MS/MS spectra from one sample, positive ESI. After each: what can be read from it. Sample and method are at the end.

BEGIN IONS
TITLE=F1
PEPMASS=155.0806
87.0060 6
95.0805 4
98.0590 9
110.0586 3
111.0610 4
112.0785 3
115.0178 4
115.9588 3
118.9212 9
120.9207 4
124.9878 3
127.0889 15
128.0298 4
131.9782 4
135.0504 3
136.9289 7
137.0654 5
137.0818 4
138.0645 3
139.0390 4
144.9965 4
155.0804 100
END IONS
Precursor loses CH3NO to 110.0586. Eluted at 0.6 min.

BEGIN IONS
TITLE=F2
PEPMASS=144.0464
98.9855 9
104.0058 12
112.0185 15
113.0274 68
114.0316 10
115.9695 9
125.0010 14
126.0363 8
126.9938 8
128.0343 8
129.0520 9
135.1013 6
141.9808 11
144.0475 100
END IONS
Precursor loses CH4O to 112.0185. Ranked ion formulas (unconfirmed): C9H6NO+ (score 0.39, explains 26%). Eluted at 0.6 min.

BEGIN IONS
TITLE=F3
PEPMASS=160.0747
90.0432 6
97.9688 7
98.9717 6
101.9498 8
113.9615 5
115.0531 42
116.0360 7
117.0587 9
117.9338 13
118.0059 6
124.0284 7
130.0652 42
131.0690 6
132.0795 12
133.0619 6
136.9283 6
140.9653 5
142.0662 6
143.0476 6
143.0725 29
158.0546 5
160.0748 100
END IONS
Likely formula C10H9NO ([M+H]+, ion C10H10NO+). Eluted at 0.6 min.
Chance of each structure for C10H9NO [M+H]+: 5-aminonaphthalen-1-ol, Nc1cccc2c(O)cccc12: 0.36; 4-aminonaphthalen-1-ol, Nc1ccc(O)c2ccccc12: 0.10; quinolin-4-ylmethanol, OCc1ccnc2ccccc12: 0.06; something else: 0.48
Annotated peaks: m/z 115.0531 C9H7+ loss of CH3NO; m/z 130.0652 C9H8N+ loss of CH2O; m/z 132.0795 C9H10N+ loss of CO; m/z 142.0662 C10H8N+ loss of H2O; m/z 143.0476 C10H7O+ loss of NH3; m/z 160.0748 C10H10NO+ (precursor)

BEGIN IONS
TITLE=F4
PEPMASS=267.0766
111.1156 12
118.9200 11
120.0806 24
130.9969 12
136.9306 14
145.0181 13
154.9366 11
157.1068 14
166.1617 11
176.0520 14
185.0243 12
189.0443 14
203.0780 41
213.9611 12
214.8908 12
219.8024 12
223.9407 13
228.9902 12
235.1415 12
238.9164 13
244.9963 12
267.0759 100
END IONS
Best ion formula, uncertain: C10H16N2NaO3S+. A better scan would help confirm this. Eluted at 0.7 min.

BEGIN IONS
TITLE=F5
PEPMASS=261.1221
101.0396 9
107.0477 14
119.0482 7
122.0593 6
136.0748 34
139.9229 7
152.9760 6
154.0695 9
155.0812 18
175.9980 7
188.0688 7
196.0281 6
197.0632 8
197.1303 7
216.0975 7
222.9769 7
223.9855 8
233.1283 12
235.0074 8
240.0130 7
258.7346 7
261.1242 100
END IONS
The ion is C14H17N2O3+. A better scan would help confirm this. Eluted at 1.8 min.

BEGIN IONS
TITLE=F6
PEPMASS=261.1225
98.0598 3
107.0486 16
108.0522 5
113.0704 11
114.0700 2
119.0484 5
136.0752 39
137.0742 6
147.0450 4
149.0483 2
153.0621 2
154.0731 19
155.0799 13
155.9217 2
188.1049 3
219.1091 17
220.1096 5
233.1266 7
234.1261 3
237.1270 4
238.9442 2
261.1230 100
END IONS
Tentatively cyclo(tyrosyl-prolyl), O=C1NC(Cc2ccc(O)cc2)C(=O)N2CCCC12 or a related isomer (C14H16N2O3, [M+H]+). Eluted at 2.0 min.
Chance of each structure for C14H16N2O3 [M+H]+: cyclo(tyrosyl-prolyl), O=C1NC(Cc2ccc(O)cc2)C(=O)N2CCCC12: 0.58; something else: 0.42
Annotated peaks: m/z 98.0598 C5H8NO+; m/z 107.0486 C7H7O+; m/z 113.0704 C5H9N2O+; m/z 119.0484 C8H7O+; m/z 136.0752 C8H10NO+; m/z 147.0450 C9H7O2+; m/z 155.0799 C7H11N2O2+; m/z 188.1049 C12H14NO+ loss of C2H3NO2; m/z 233.1266 C13H17N2O2+ loss of CO; m/z 261.1230 C14H17N2O3+ (precursor)

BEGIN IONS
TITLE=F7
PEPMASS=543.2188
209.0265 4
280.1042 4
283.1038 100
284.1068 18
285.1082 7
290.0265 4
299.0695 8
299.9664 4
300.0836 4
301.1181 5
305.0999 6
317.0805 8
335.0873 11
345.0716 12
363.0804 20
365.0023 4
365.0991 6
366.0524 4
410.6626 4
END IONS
The ion is C28H32N4NaO6+. A better scan would help confirm this. Eluted at 2.0 min.
Annotated peaks: m/z 209.0265 C5H6N4NaO4+; m/z 363.0804 C19H16NaO6+

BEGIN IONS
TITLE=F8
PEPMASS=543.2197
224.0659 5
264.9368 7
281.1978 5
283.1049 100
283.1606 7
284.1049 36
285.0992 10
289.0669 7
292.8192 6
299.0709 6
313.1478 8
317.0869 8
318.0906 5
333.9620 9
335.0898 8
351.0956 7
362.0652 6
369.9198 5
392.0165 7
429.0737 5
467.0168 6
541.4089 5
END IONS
The ion is C28H32N4NaO6+. A better scan would help confirm this. Eluted at 2.0 min.

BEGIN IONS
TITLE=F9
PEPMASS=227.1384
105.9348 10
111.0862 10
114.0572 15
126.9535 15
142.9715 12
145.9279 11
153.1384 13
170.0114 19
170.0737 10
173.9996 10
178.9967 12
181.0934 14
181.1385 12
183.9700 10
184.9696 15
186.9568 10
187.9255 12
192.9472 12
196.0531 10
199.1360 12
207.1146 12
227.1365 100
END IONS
Best ion formula, uncertain: C11H19N2O3+. A better scan would help confirm this. Much of the strong signal is not assigned to this ion. Eluted at 2.3 min.

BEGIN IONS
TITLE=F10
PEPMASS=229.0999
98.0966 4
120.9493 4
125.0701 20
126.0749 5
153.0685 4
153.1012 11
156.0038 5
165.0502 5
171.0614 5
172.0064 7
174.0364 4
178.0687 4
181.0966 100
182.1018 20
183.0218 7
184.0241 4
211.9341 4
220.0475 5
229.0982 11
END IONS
Best ion formula, uncertain: C10H17N2O2S+. Eluted at 2.6 min.
Chance of each structure for C10H16N2O2S [M+H]+: cyclo(methionylpropyl), CSCCC1NC(=O)C2CCCN2C1=O: 0.38; something else: 0.62
Annotated peaks: m/z 98.0966 C6H12N+; m/z 125.0701 C6H9N2O+; m/z 153.0685 C4H13N2O2S+ loss of C6H4; m/z 153.1012 C8H13N2O+ loss of C2H4OS; m/z 181.0966 C9H13N2O2+ loss of CH4S; m/z 229.0982 C10H17N2O2S+ (precursor)

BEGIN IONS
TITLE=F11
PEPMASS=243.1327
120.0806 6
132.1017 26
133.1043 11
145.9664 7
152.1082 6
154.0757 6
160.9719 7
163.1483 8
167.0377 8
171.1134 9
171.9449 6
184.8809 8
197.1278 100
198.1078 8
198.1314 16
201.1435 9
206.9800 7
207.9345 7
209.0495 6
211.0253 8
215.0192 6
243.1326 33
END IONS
Likely formula C11H18N2O4 ([M+H]+, ion C11H19N2O4+). A better scan would help confirm this. Eluted at 2.9 min.
Chance of each structure for C11H18N2O4 [M+H]+: Pyroglutamylleucine, CC(C)CC(NC(=O)C1CCC(=O)N1)C(=O)O: 0.34; PyroglutamylIsoleucine, CCC(C)C(NC(=O)C1CCC(=O)N1)C(=O)O: 0.05; 2-[(5-oxopyrrolidine-2-carbonyl)amino]hexanoic acid, CCCCC(NC(=O)C1CCC(=O)N1)C(=O)O: 0.03; something else: 0.58
Annotated peaks: m/z 120.0806 C8H10N+; m/z 132.1017 C6H14NO2+; m/z 152.1082 C9H14NO+ loss of C2H5NO3; m/z 171.1134 C8H15N2O2+ loss of C3H4O2; m/z 197.1278 C10H17N2O2+ loss of CH2O2; m/z 243.1326 C11H19N2O4+ (precursor)

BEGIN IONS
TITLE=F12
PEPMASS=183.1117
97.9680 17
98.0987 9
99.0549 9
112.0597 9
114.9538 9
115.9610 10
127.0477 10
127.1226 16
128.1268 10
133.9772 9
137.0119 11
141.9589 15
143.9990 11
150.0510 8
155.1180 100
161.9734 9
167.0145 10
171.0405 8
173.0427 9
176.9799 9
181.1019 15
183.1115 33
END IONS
Likely formula C9H14N2O2 ([M+H]+, ion C9H15N2O2+). A better scan would help confirm this. Eluted at 2.9 min.
Annotated peaks: m/z 99.0549 C4H7N2O+ loss of C5H8O; m/z 127.1226 C7H15N2+ loss of C2O2; m/z 155.1180 C8H15N2O+ loss of CO; m/z 183.1115 C9H15N2O2+ (precursor)

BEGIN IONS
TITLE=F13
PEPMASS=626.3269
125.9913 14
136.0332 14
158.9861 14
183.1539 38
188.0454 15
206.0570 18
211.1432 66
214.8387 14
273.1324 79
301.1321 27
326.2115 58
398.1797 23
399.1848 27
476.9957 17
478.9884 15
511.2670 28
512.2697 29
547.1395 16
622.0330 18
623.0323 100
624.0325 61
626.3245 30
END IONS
Likely formula C31H43N7O7 ([M+H]+, ion C31H44N7O7+). A better scan would help confirm this. Eluted at 6.6 min.
Annotated peaks: m/z 125.9913 C3N3O3+; m/z 188.0454 C9H6N3O2+; m/z 211.1432 C11H19N2O2+; m/z 399.1848 C17H27N4O7+; m/z 626.3245 C31H44N7O7+ (precursor)

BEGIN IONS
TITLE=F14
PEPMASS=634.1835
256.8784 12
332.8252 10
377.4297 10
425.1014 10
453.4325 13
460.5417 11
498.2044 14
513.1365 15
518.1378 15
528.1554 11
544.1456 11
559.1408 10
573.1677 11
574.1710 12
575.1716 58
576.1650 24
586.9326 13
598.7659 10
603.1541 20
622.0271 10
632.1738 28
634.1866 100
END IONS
No annotation. Eluted at 6.8 min.

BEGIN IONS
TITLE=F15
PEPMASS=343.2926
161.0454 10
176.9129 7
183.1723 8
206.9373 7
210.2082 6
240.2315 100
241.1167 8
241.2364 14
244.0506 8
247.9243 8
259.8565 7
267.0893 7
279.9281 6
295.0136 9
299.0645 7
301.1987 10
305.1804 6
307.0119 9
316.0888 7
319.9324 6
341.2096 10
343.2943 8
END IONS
The ion is C19H39N2O3+. Class: Carboxylic acids and derivatives. A better scan would help confirm this. Eluted at 7.0 min.
Annotated peaks: m/z 183.1723 C12H23O+; m/z 240.2315 C15H30NO+; m/z 343.2943 C19H39N2O3+ (precursor)

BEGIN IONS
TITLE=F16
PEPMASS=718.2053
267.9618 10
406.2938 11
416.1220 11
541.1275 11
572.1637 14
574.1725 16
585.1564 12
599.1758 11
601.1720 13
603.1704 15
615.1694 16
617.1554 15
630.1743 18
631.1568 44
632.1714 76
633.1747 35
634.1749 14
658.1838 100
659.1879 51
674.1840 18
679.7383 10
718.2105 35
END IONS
Precursor loses C2H4O2 to 658.1838. Ranked ion formulas (unconfirmed): C33H36NO17+ (score 0.09, explains 93%). Eluted at 8.4 min.

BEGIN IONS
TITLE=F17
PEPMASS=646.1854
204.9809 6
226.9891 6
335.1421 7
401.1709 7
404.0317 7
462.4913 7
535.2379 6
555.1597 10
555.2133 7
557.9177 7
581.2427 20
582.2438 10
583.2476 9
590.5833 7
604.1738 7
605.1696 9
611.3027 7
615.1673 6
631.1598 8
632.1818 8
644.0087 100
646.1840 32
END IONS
Best ion formula, uncertain: C36H33KNO8+. This ion alone may not settle the call. Much of the strong signal is not assigned to this ion. Eluted at 8.6 min.

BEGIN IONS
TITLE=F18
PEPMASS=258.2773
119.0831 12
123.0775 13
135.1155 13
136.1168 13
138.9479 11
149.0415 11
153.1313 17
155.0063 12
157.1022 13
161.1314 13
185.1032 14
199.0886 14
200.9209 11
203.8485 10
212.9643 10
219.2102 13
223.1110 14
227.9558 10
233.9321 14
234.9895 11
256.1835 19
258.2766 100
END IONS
Best ion formula, uncertain: C16H36NO+. A better scan would help confirm this. Much of the strong signal is not assigned to this ion. Eluted at 9.2 min.

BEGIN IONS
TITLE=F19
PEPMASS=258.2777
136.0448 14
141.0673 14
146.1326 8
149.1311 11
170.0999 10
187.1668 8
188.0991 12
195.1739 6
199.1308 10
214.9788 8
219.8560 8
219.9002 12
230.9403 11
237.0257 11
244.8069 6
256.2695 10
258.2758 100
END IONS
Best ion formula, uncertain: C16H36NO+. A better scan would help confirm this. Eluted at 9.2 min.

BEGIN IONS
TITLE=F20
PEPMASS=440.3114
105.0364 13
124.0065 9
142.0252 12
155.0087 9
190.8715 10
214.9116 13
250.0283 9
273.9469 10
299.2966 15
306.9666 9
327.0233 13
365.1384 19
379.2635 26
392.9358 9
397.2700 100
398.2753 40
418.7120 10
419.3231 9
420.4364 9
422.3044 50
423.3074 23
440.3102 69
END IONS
Ranked ion formulas (unconfirmed): C21H47NO6P+ (score 0.23, explains 52%); C23H42N3O5+ (score 0.22, explains 46%). Eluted at 9.3 min.

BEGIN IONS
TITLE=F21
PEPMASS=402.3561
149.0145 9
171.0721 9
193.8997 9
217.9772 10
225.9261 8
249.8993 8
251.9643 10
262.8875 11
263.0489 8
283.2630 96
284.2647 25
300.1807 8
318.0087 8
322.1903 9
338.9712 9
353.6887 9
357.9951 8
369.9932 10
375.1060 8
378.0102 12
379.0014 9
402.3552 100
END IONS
Tentatively 2-hexadecanoyloxyethyl-bis(2-hydroxyethyl)-methylazanium, CCCCCCCCCCCCCCCC(=O)OCC[N+](C)(CCO)CCO or a related isomer (C23H48NO4, [M]+). A better scan would help confirm this. Eluted at 9.5 min.
Chance of each structure: 2-hexadecanoyloxyethyl-bis(2-hydroxyethyl)-methylazanium, CCCCCCCCCCCCCCCC(=O)OCC[N+](C)(CCO)CCO as [M]+: 0.61; 2-[2-[2-(methylamino)ethoxy]ethoxy]ethyl hexadecanoate, CCCCCCCCCCCCCCCC(=O)OCCOCCOCCNC as [M+H]+: 0.03; something else: 0.36
Annotated peaks: m/z 283.2630 C18H35O2+; m/z 402.3552 C23H48NO4+ (precursor)

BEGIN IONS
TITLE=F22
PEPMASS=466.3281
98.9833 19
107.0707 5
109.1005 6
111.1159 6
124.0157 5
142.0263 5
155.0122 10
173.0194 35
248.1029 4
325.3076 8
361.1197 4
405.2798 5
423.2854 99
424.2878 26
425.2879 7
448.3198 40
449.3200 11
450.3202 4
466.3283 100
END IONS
Probably LPE O-18:1, C23H48NO6P, as [M+H]+. Eluted at 9.5 min.
Annotated peaks: m/z 98.9833 H4O4P+; m/z 107.0707 C4H11O3+; m/z 109.1005 C8H13+; m/z 111.1159 C8H15+; m/z 124.0157 C2H7NO3P+; m/z 142.0263 C2H9NO4P+; m/z 173.0194 C3H10O6P+; m/z 248.1029 C10H19NO4P+; m/z 325.3076 C21H41O2+; m/z 405.2798 C21H42O5P+ loss of C2H7NO; m/z 423.2854 C21H44O6P+ loss of C2H5N; m/z 448.3198 C23H47NO5P+ loss of H2O; m/z 466.3283 C23H49NO6P+ (precursor)

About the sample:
Sample origin: Streptococcus vestibularis
MS platform: maXis
Material: biofilm extract
Title: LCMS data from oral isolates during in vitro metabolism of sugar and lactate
